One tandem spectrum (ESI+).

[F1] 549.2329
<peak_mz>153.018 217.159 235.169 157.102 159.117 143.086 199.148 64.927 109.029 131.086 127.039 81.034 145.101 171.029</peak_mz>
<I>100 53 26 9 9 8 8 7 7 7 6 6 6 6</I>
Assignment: Low-mass fragments fit 159.117 C12H15+, 157.102 C12H13+, 153.018 C7H5O4+, 145.101 C11H13+, 143.086 C11H11+, 131.086 C10H11+, 127.039 C6H7O3+, 109.029 C6H5O2+, 81.034 C5H5O+. Eluted at 131 s.

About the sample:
Source: Euphorbiaceae
Acquired on: Q-Exactive Plus
Preparation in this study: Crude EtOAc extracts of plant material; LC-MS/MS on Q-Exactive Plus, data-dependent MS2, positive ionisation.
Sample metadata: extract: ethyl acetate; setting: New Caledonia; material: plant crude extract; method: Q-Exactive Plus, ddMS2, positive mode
Study: New Caledonian Euphorbiaceae part2
MassIVE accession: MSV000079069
